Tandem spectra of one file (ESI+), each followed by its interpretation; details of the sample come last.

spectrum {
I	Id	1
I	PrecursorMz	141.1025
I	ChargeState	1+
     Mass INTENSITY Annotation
  74.0967       999 C4H12N+
  98.0714       734
  59.0609       651 C2H7N2+
 100.0870       567
  95.0605       535 C5H7N2+
 100.0506       523
  99.0917       451 C5H11N2+
  60.0449       449 C2H6NO+
 118.9676       431
 100.1122       396
 141.1025       392 C7H13N2O+ precursor
 116.9721       378
  83.0606       277 C4H7N2+
 122.0715       273
  98.0965       267 C6H12N+
  56.0500       242  C3H6N+
  97.0761       241 C5H9N2+
  82.0653       234  C5H8N+
  83.0857       231  C6H11+
  99.0554       215 C4H7N2O+
 101.0710       197 C4H9N2O+
  58.0656       184  C3H8N+
}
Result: Best ion formula, uncertain: C7H13N2O+. Elutes at 494 s.

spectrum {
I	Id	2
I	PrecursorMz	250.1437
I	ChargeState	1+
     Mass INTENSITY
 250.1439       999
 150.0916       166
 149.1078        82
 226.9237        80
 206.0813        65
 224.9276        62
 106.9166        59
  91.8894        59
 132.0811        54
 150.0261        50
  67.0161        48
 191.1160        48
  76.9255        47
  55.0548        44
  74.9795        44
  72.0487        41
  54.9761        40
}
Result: Best ion formula, uncertain: C14H20NO3+. Elutes at 57 s.

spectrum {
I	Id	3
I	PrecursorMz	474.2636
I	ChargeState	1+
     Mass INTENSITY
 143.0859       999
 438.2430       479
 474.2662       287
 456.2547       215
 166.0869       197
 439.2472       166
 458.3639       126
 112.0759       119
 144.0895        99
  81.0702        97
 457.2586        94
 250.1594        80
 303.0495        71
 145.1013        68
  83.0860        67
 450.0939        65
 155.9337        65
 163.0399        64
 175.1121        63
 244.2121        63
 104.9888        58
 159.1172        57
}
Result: Losses from the precursor: H2O to 456.2547, 2 H2O to 438.2430. Low-mass fragments fit 166.0869 C9H12NO2+, 159.1172 C12H15+, 145.1013 C11H13+, 143.0859 C11H11+, 112.0759 C6H10NO+, 83.0860 C6H11+, 81.0702 C6H9+. Tentative formulas, best first: C22H40N3O6S+, score 0.37. Elutes at 212 s.

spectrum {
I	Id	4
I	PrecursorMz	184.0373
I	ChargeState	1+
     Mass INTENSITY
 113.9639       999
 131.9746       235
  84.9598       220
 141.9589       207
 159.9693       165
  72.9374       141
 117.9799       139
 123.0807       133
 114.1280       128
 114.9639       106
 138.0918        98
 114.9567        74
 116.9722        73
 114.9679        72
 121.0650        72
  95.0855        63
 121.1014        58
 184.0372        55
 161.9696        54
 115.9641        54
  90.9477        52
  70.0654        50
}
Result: Likely inorganic or metal-containing ion. Elutes at 142 s.

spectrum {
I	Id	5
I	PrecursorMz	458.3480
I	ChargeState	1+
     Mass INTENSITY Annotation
  89.0598       999
 165.0912       919 C10H13O2+
 133.0862       710
 121.0651       686  C8H9O+
 315.1804       630 C16H27O6+
  71.0859       381  C5H11+
 119.0858       270  C9H11+
  85.1013       204  C6H13+
 209.1176       174 C12H17O3+
  57.0704       165   C4H9+
 135.0808       136 C9H11O+
 177.1126       128
 147.0806       127 C10H11O+
 441.3201       127
 149.0962       111 C10H13O+
 291.2328       106
  93.0700        97   C7H9+
 122.0687        82
 247.2055        74 C17H27O+
 109.1016        71  C8H13+
 166.0945        66
 271.1548        66 C14H23O5+
}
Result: Tentatively CCCCCCCCCc1ccc(OCCOCCOCCOCCOCCO)cc1 or a related isomer (C25H44O6, [M+NH4]+). Likely class: Benzene and substituted derivatives. Elutes at 361 s.
Candidates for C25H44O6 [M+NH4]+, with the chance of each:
CCCCCCC(C)(C)c1ccc(OCCOCCOCCOCCOCCO)cc1 (0.28)
CCCCCCCCCc1ccc(OCCOCCOCCOCCOCCO)cc1 (0.14)
other (0.58)

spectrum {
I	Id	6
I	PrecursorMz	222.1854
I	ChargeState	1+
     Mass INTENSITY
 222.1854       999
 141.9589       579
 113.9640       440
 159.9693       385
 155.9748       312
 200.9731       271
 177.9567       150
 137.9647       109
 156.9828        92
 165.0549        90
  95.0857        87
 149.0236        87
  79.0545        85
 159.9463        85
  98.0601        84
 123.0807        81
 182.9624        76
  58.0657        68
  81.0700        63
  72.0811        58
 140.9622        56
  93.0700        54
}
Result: Best ion formula, uncertain: C14H24NO+. Some main peaks are unassigned, so the spectrum may be mixed. Elutes at 303 s.

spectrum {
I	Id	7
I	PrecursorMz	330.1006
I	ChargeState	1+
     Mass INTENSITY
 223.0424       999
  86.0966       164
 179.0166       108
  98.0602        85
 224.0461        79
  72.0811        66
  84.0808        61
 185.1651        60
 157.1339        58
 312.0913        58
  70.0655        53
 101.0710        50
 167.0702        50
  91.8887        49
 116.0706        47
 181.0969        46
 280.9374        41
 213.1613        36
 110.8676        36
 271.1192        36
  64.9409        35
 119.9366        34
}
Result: Low-mass fragments fit 101.0710 C4H9N2O+, 98.0602 C5H8NO+, 86.0966 C5H12N+, 84.0808 C5H10N+, 72.0811 C4H10N+, 70.0655 C4H8N+. Possible markers: 86.0966 (leucine or isoleucine immonium). Tentative formulas, best first: C14H20NO6S+, score 0.43; C16H17N3O3P+, score 0.12. Elutes at 38 s.

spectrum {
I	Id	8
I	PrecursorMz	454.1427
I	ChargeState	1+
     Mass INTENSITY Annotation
 454.1427       999 C26H22FNNaO4+ precursor
 413.2669        76
  91.8890        70
  81.0702        70   C6H9+
 109.1015        66  C8H13+
 411.0882        63 C23H15FNNaO4+•
 121.1015        50  C9H13+
 412.0920        49
 107.0857        45  C8H11+
 445.8724        45
  93.0700        44   C7H9+
 407.8809        40
 320.8403        39
 131.0858        36 C10H11+
 113.0966        35 C7H13O+
 145.1017        35
  95.0857        33  C7H11+
 171.9649        32
  78.0013        27
}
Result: Likely formula C26H22FNO4 ([M+Na]+, ion C26H22FNNaO4+). This ion alone may not settle the call. Elutes at 270 s.

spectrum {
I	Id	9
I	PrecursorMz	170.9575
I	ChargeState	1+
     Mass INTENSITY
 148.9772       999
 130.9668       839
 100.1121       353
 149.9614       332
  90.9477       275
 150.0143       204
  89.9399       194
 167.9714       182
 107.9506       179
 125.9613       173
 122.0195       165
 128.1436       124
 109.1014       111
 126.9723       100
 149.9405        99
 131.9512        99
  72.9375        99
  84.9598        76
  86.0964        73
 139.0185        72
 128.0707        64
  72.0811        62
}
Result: Likely inorganic or metal-containing ion. Elutes at 575 s.

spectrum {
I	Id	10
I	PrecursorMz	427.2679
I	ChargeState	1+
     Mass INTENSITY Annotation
 427.2667       999 C21H40NaO7+ precursor
 293.0917        42
 255.2106        39 C19H27+
  95.0857        32  C7H11+
 149.0969        31 C10H13O+
  81.0700        30   C6H9+
 123.1172        30  C9H15+
 410.3041        29
 136.0762        28
 311.1020        28
 139.1126        26 C9H15O+
 162.0916        26
 107.0856        26  C8H11+
 131.0859        26 C10H11+
 145.1016        24 C11H13+
  58.0657        24
 372.3158        23
 119.0857        22  C9H11+
 168.9520        22
 401.3691        22
 137.8804        21
 180.9859        21
}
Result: Best ion formula, uncertain: C21H40NaO7+. This ion alone may not settle the call. Elutes at 231 s.

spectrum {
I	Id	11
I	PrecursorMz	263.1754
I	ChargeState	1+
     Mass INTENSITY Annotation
 124.0760       999 C7H10NO+
 138.0917       554 C8H12NO+
 140.1073       470 C8H14NO+
  81.0701       452   C6H9+
 195.0396       443
 263.1750       378 C15H23N2O2+ precursor
 126.0915       235 C7H12NO+
  72.0811       170 C4H10N+
  95.0856       105  C7H11+
 101.0598        99 C5H9O2+
  91.8888        93
  93.0700        78   C7H9+
 133.0653        74  C9H9O+
 125.0794        69
 155.9568        67
  90.9767        66
 153.1224        65
 236.8662        65
 128.9537        64
  53.9801        60
  97.1013        60  C7H13+
  79.0543        59   C6H7+
}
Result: Likely formula C15H22N2O2 ([M+H]+, ion C15H23N2O2+). Elutes at 206 s.
Candidates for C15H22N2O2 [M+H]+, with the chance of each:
Hydrogenated MDI, O=C=NC1CCC(CC2CCC(N=C=O)CC2)CC1 (0.12)
other (0.88)

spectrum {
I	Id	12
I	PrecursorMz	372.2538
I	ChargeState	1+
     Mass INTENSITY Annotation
 372.2531       999 C23H34NO3+ precursor
  90.9767       804
 328.1908       689 C20H26NO3+
 123.0445       285 C7H7O2+
 161.0601       239 C10H9O2+
 131.0497       217  C9H7O+
 149.0603       138 C9H9O2+
  95.0858       127  C7H11+
 220.9350       122
  91.8894       115
 135.1173       106 C10H15+
  67.0546        95   C5H7+
 133.1021        91 C10H13+
 109.1017        83  C8H13+
 131.0862        82 C10H11+
  81.0703        81   C6H9+
 271.1702        78 C18H23O2+
 365.3857        77
 236.9079        77
 109.0654        77  C7H9O+
  97.1015        76  C7H13+
  72.0812        75 C4H10N+
}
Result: Best ion formula, uncertain: C23H34NO3+. Elutes at 313 s.

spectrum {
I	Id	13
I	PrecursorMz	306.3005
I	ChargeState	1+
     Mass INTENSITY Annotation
 107.0704       999 C4H11O3+
  89.0598       609
  90.9767       593
  95.0856       240  C7H11+
 109.1014       183  C8H13+
  81.0700       159   C6H9+
  67.0547       155   C5H7+
 123.1171        95  C9H15+
  57.0704        76   C4H9+
 261.2222        57
  97.0649        55  C6H9O+
 147.1171        50
 135.1174        49 C10H15+
 108.0737        48
  90.0631        44
 245.2722        39
 173.1330        38
 216.8775        36
 284.0215        34
  83.0858        33
 105.0701        32
}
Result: Tentatively 2-(2-tridecoxyethoxy)ethanol, CCCCCCCCCCCCCOCCOCCO or a related isomer (C17H36O3, [M+NH4]+). Elutes at 381 s.
Candidates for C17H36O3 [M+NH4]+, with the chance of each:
2-(2-tridecoxyethoxy)ethanol, CCCCCCCCCCCCCOCCOCCO (0.39)
other (0.61)

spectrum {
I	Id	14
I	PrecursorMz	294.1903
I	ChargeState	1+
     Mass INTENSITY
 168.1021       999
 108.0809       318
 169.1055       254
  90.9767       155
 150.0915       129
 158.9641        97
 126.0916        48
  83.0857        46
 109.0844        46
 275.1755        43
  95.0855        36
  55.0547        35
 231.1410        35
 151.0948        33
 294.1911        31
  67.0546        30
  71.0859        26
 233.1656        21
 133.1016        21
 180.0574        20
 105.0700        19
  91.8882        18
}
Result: Low-mass fragments fit 150.0915 C9H12NO+, 108.0809 C7H10N+. Elutes at 214 s.

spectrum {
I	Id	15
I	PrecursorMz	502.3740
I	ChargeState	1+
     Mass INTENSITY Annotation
  89.0598       999
 133.0862       649
 121.0650       455  C8H9O+
 291.2320       310
 165.0912       310 C10H13O2+
 359.2063       281 C18H31O7+
  71.0858       275  C5H11+
 247.2058       196 C17H27O+
  85.1013       191  C6H13+
 177.1124       145
  57.0704       143   C4H9+
 209.1176       134 C12H17O3+
 147.0808        93 C10H11O+
 485.3480        77 C27H49O7+
 360.2103        70
 292.2351        68
  87.0442        63 C4H7O2+
 134.0897        60
  93.0700        52   C7H9+
 166.0946        49
 149.0962        45 C10H13O+
 122.0685        41
}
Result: Tentatively CCCCCCCCCc1ccc(OCCOCCOCCOCCOCCOCCO)cc1 or a related isomer (C27H48O7, [M+NH4]+). Elutes at 352 s.
Candidates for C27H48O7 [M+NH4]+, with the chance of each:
CCCCCCC(C)(C)c1ccc(OCCOCCOCCOCCOCCOCCO)cc1 (0.21)
CCCCCCCCCc1ccc(OCCOCCOCCOCCOCCOCCO)cc1 (0.14)
other (0.65)

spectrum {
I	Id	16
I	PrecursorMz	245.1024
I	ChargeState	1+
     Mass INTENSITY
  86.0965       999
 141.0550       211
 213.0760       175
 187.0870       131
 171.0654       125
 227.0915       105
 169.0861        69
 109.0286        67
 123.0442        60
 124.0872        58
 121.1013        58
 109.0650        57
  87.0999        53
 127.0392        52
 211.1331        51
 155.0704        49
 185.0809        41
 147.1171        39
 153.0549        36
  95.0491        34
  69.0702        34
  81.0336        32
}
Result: Losses from the precursor: H2O to 227.0915, CH4O to 213.0760. Low-mass fragments fit 171.0654 C8H11O4+, 141.0550 C7H9O3+, 127.0392 C6H7O3+, 124.0872 C6H10N3+, 123.0442 C7H7O2+, 109.0650 C7H9O+, 109.0286 C6H5O2+, 86.0965 C5H12N+. Possible markers: 86.0965 (leucine or isoleucine immonium). Elutes at 167 s.

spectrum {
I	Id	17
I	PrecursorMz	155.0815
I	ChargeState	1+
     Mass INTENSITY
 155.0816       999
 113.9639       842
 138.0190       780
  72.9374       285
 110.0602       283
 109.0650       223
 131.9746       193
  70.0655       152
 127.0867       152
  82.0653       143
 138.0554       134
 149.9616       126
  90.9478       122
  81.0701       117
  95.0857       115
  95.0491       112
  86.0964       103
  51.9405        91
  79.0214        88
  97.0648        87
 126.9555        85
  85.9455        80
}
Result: Best ion formula, uncertain: C7H11N2O2+. Elutes at 38 s.

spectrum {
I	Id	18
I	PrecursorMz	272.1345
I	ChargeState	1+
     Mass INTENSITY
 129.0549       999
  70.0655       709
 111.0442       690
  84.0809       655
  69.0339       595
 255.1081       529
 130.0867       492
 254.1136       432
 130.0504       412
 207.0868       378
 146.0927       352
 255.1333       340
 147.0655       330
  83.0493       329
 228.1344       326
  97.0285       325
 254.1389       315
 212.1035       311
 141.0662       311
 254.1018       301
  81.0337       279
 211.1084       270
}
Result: Losses from the precursor: NH3 to 255.1081. Low-mass fragments fit 146.0927 C5H12N3O2+, 141.0662 C6H9N2O2+, 70.0655 C4H8N+, 69.0339 C4H5O+. Possible markers: 70.0655 (proline immonium). Tentative formulas, best first: C9H22NO8+, score 0.43; C10H18N5O4+, score 0.15. Elutes at 18 s.

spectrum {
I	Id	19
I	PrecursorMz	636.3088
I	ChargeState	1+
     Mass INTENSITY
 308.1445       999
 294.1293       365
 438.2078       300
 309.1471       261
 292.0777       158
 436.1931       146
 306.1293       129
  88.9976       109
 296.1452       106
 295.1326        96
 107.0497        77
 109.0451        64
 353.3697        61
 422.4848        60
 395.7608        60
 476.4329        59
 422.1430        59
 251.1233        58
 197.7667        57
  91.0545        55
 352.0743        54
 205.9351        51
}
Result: Low-mass fragments fit 107.0497 C7H7O+, 91.0545 C7H7+. Elutes at 280 s.

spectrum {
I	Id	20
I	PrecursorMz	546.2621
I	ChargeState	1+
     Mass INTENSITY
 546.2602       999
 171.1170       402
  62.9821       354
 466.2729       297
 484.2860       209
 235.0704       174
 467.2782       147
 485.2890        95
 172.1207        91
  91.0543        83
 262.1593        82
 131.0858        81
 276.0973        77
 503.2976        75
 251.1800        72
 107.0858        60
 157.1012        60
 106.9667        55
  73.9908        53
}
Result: Low-mass fragments fit 171.1170 C13H15+, 157.1012 C12H13+, 131.0858 C10H11+, 107.0858 C8H11+, 91.0543 C7H7+. Possible markers: 91.0543 (benzyl or tropylium). Elutes at 224 s.

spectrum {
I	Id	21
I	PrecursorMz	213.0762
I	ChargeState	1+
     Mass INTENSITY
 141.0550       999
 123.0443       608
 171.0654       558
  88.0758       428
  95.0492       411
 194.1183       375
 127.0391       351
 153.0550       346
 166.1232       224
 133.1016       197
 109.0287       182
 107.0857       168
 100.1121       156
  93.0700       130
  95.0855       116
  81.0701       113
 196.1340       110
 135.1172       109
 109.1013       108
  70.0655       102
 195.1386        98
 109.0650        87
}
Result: Losses from the precursor: C2H2O to 171.0654, C2H4O2 to 153.0550. Low-mass fragments fit 171.0654 C8H11O4+, 153.0550 C8H9O3+, 141.0550 C7H9O3+, 127.0391 C6H7O3+, 123.0443 C7H7O2+, 109.1013 C8H13+, 109.0650 C7H9O+, 109.0287 C6H5O2+, 107.0857 C8H11+, 95.0855 C7H11+, 95.0492 C6H7O+, 93.0700 C7H9+, 81.0701 C6H9+, 70.0655 C4H8N+. Elutes at 167 s.
